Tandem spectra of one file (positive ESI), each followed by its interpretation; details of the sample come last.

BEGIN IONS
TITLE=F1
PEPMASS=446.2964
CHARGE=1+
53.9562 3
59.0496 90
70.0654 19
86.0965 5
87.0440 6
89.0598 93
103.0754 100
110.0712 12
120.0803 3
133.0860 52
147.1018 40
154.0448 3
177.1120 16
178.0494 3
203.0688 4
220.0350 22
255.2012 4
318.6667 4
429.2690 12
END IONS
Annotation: Likely nonaethylene glycol monomethyl ether, COCCOCCOCCOCCOCCOCCOCCOCCOCCO (C19H40O10, [M+NH4]+). Class: Organooxygen compounds. tR 177 s.
Chance of each structure for C19H40O10 [M+NH4]+: nonaethylene glycol monomethyl ether, COCCOCCOCCOCCOCCOCCOCCOCCOCCO, p=73% | not listed, p=27%
Peak formulas, by exact mass: 59.0496 C3H7O+ | 87.0440 C4H7O2+ | 89.0598 C4H9O2+ | 103.0754 C5H11O2+ | 133.0860 C6H13O3+ | 147.1018 C7H15O3+ | 177.1120 C8H17O4+ | 429.2690 C19H41O10+ loss of NH3

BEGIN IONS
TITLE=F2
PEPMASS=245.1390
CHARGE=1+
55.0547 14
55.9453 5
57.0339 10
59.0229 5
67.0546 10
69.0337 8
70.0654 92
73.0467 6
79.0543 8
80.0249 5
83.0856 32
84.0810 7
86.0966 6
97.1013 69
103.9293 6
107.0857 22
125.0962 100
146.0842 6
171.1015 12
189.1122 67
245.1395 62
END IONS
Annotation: Losses from the precursor: C6H10O5 to 83.0856. Fragments with one fitting formula: 171.1015 C9H15O3+, 125.0962 C8H13O+, 107.0857 C8H11+, 97.1013 C7H13+, 86.0966 C5H12N+, 84.0810 C5H10N+, 83.0856 C6H11+, 79.0543 C6H7+, 70.0654 C4H8N+, 69.0337 C4H5O+, 67.0546 C5H7+, 57.0339 C3H5O+, 55.0547 C4H7+. tR 181 s.

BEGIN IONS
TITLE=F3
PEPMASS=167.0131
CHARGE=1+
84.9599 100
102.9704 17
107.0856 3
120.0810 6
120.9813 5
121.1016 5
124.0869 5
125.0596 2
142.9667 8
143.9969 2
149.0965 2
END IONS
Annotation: Probably not a sample metabolite as such: calcium adduct ion, CaC5H7N2O2+. tR 181 s.

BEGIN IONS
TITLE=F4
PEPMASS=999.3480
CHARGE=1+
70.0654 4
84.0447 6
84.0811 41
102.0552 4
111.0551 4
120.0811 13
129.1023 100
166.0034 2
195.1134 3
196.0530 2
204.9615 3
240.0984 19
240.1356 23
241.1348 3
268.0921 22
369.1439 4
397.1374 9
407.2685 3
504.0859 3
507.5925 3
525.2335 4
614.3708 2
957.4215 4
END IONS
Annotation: Fragments with one fitting formula: 129.1023 C6H13N2O+, 120.0811 C8H10N+, 84.0811 C5H10N+, 84.0447 C4H6NO+. tR 174 s.

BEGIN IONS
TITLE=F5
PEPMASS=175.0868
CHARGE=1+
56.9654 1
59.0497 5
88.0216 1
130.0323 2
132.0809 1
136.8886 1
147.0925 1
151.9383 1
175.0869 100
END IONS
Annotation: Likely formula C10H10N2O ([M+H]+, ion C10H11N2O+). tR 168 s.
Chance of each structure for C10H10N2O [M+H]+: 5-amino-1H-isoquinoline-2-carbaldehyde, Nc1cccc2c1C=CN(C=O)C2, p=20% | 5,7-dimethyl-8H-1,6-naphthyridin-2-one, CC1=NC(C)=C2C=CC(=O)N=C2C1, p=5% | 3-oxo-5,6,7,8-tetrahydro-2H-quinoline-4-carbonitrile, N#CC1=C2CCCCC2=NCC1=O, p=5% | not listed, p=70%
Peak formulas, by exact mass: 59.0497 C3H7O+ loss of C7H4N2 | 132.0809 C9H10N+ loss of HNCO | 147.0925 C9H11N2+ loss of CO | 175.0869 precursor

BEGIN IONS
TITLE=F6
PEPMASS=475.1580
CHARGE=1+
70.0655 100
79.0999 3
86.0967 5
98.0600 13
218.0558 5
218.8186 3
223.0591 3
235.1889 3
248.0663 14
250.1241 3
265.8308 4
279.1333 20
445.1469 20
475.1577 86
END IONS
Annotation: Losses from the precursor: CH2O to 445.1469. Fragments with one fitting formula: 98.0600 C5H8NO+, 86.0967 C5H12N+, 70.0655 C4H8N+. tR 175 s.

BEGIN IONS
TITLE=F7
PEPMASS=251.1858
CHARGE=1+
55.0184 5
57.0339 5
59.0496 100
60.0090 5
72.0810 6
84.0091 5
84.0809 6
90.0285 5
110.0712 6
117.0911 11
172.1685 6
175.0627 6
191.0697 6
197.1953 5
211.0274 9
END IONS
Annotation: Likely formula C12H26O5 ([M+H]+, ion C12H27O5+). Class: Organooxygen compounds. A better scan would help confirm this. tR 177 s.
Chance of each structure for C12H26O5 [M+H]+: Tetrapropylene glycol, CC(O)COC(C)COC(C)COC(C)CO, p=47% | CC(O)COC(C)COCC(C)OCC(C)O, p=5% | 1-[2-[2-(2-hydroxypropoxy)propoxy]propoxy]propan-2-ol, CC(O)COCC(C)OCC(C)OCC(C)O, p=5% | CC(O)COCC(C)OC(C)COCC(C)O, p=4% | not listed, p=39%
Peak formulas, by exact mass: 55.0184 C3H3O+ loss of C9H24O4 | 57.0339 C3H5O+ loss of C9H22O4 | 59.0496 C3H7O+ loss of C9H20O4 | 117.0911 C6H13O2+ loss of C6H14O3

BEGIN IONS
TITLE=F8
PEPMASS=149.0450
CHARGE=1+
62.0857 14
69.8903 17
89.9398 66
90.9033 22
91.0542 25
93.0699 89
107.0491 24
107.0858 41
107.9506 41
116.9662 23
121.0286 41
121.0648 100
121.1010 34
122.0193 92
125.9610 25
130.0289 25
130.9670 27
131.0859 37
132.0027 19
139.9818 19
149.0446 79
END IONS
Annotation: Not annotated. tR 176 s.

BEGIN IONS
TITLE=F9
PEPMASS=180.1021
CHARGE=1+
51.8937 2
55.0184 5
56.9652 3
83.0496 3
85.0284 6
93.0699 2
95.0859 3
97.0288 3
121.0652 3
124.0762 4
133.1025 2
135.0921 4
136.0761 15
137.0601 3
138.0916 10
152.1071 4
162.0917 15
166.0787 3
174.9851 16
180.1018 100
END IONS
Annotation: The ion is C10H14NO2+. Possibly formed in the source. tR 180 s.
Peak formulas, by exact mass: 55.0184 C3H3O+ loss of C7H11NO | 83.0496 C5H7O+ loss of C5H7NO | 85.0284 C4H5O2+ loss of C6H9N | 93.0699 C7H9+ loss of C3H5NO2 | 95.0859 C7H11+ loss of C3H3NO2 | 97.0288 C5H5O2+ loss of C5H9N | 121.0652 C8H9O+ loss of C2H5NO | 124.0762 C7H10NO+ loss of C3H4O | 136.0761 C8H10NO+ loss of C2H4O | 137.0601 C8H9O2+ loss of C2H5N | 138.0916 C8H12NO+ loss of C2H2O | 152.1071 C9H14NO+ loss of CO | 162.0917 C10H12NO+ loss of H2O | 180.1018 precursor

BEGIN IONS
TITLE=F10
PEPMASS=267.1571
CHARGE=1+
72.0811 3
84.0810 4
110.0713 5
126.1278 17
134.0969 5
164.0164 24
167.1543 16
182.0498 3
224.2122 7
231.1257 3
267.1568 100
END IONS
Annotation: Fragments with one fitting formula: 134.0969 C9H12N+, 126.1278 C8H16N+, 110.0713 C5H8N3+, 84.0810 C5H10N+, 72.0811 C4H10N+. tR 180 s.

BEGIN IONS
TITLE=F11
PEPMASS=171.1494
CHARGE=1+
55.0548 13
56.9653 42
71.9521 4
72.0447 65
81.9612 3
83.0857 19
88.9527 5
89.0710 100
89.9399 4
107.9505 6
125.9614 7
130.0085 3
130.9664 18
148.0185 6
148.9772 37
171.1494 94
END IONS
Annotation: [M+H]+ of C9H18N2O; best candidate, uncertain: 3-Cyclohexyl-1,1-dimethylurea, CN(C)C(=O)NC1CCCCC1. tR 181 s.
Chance of each structure for C9H18N2O [M+H]+: 3-Cyclohexyl-1,1-dimethylurea, CN(C)C(=O)NC1CCCCC1, p=58% | not listed, p=42%
Peak formulas, by exact mass: 55.0548 C4H7+ loss of C5H12N2O | 72.0447 C3H6NO+ loss of C6H13N | 83.0857 C6H11+ loss of C3H8N2O | 89.0710 C3H9N2O+ loss of C6H10 | 171.1494 precursor

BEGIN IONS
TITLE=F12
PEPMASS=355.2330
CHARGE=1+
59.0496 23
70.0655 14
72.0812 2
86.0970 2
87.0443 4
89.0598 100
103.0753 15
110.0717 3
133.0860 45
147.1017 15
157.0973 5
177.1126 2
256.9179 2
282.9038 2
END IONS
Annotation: Fragments with one fitting formula: 157.0973 C7H13N2O2+, 147.1017 C7H15O3+, 133.0860 C6H13O3+, 103.0753 C5H11O2+, 89.0598 C4H9O2+, 70.0655 C4H8N+, 59.0496 C3H7O+. tR 170 s.

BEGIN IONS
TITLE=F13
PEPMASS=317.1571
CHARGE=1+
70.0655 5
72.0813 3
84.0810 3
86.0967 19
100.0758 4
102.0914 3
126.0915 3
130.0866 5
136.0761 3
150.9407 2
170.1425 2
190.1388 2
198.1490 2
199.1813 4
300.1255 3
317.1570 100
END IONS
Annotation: Fragments with one fitting formula: 136.0761 C8H10NO+, 130.0866 C6H12NO2+, 126.0915 C7H12NO+, 102.0914 C5H12NO+, 100.0758 C5H10NO+, 86.0967 C5H12N+, 84.0810 C5H10N+, 72.0813 C4H10N+, 70.0655 C4H8N+. tR 169 s.

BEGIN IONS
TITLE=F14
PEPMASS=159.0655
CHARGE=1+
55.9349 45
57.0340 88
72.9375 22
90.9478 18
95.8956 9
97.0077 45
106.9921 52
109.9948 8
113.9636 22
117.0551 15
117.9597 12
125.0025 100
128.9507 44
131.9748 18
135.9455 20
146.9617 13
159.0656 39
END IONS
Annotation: Ion formula probably C7H11O4+. A better scan would help confirm this. Some main peaks are unassigned, so the spectrum may be mixed. tR 182 s.

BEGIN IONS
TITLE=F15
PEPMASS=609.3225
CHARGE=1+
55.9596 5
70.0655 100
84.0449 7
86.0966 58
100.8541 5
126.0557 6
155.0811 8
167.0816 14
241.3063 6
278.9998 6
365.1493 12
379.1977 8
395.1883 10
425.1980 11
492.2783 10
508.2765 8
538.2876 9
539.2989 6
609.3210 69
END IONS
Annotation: Fragments with one fitting formula: 167.0816 C8H11N2O2+, 86.0966 C5H12N+, 84.0449 C4H6NO+, 70.0655 C4H8N+. tR 168 s.

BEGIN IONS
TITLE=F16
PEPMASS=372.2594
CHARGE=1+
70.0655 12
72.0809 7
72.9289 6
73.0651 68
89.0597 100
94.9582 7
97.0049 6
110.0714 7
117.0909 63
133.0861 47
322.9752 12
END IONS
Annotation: [M+NH4]+ of C16H34O8; best candidate, uncertain: CCOCCOCCOCCOCCOCCOCCOCCO. Class: Organooxygen compounds. tR 178 s.
Chance of each structure for C16H34O8 [M+NH4]+: CCOCCOCCOCCOCCOCCOCCOCCO, p=70% | not listed, p=30%
Peak formulas, by exact mass: 73.0651 C4H9O+ | 89.0597 C4H9O2+ | 117.0909 C6H13O2+ | 133.0861 C6H13O3+

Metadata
Source: Homo sapiens
Instrument: Q Exactive
This injection: time: 12:00 h; extract: 80% methanol; material: saliva
Data set: SEED - Saliva Dataset
Keywords: saliva, human, SEED
